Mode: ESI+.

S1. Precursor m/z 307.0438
70.0657 48 C4H8N+
85.0287 146 C4H5O2+
122.0714 521 C6H8N3+ loss of C4H4KNO5
144.0479 436
145.0493 65
164.0821 999 C8H10N3O+ loss of C2H2KNO4
172.9525 48
174.0392 258 C6H8NO5+ loss of C4H4KN3
175.0020 331 C5H4KN4O+ loss of C5H8O4
221.8643 40
307.0434 281 C10H12KN4O5+ (precursor)
Interpretation: Likely Inosine, O=c1nc[nH]c2c1ncn2C1OC(CO)C(O)C1O (C10H12N4O5, [M+K]+). Class: Purine nucleosides. Another ion of the same compound would help confirm this. tR 0.4 min.

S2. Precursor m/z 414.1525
70.0654 132 C4H8N+
84.0809 104 C5H10N+
86.0965 267 C5H12N+
89.9100 61
104.1070 537 C5H14NO+
129.1018 115
159.1020 68 C8H15O3+
184.0738 999 C5H15NO4P+
187.1087 144
262.7664 74
316.9951 106
Interpretation: Ion formula probably C15H29NO10P+. Class: Glycerophospholipids. tR 0.4 min.

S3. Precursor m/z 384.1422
60.0813 62 C3H10N+
86.0966 196 C5H12N+
104.1070 642 C5H14NO+
125.0000 66 C2H6O4P+
184.0734 999 C5H15NO4P+
384.1410 78 C14H27NO9P+ (precursor)
Interpretation: Tentatively the lipid LPC 6:2;O2 (C14H26NO9P, [M+H]+). tR 0.4 min.

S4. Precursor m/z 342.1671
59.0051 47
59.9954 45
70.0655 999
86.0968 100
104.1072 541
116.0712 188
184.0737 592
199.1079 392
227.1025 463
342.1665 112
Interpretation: Low-mass fragments fit 116.0712 C5H10NO2+, 104.1072 C5H14NO+, 86.0968 C5H12N+, 70.0655 C4H8N+. Candidate ion formulas, none certain: C13H29NO7P+ (70% of fragment height). tR 0.5 min.

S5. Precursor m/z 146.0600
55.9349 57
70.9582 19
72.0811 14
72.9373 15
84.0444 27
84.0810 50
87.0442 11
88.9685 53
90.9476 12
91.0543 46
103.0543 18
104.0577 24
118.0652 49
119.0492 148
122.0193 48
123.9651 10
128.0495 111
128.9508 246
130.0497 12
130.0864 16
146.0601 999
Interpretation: Ion formula C9H8NO+; adduct and structure open. tR 0.5 min.

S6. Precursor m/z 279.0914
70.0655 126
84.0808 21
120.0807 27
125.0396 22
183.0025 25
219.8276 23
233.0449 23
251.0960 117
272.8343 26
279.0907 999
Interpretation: Precursor loses CO to 251.0960. Low-mass fragments fit 120.0807 C8H10N+, 84.0808 C5H10N+, 70.0655 C4H8N+. Candidate ion formulas, none certain: C12H15N4O2S+ (57% of fragment height). tR 0.5 min.

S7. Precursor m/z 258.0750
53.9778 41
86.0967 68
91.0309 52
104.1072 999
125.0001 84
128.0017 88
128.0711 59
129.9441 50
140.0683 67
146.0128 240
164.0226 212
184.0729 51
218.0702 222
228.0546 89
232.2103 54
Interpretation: Low-mass fragments fit 128.0711 C6H10NO2+, 104.1072 C5H14NO+, 86.0967 C5H12N+. tR 0.6 min.

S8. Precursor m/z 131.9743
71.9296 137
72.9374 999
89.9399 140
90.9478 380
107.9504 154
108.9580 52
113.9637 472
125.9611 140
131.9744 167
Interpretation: Likely inorganic or metal-containing ion. tR 1.0 min.

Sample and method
Organism: Mus musculus
Mass spectrometer: Q Exactive
Sample metadata: method: C18 reverse phase, positive ESI, Q Exactive; material: kidney; extract: methanol-water (1:1); sex: female
Title: ABX 3D Mouse Plates 17-21
MassIVE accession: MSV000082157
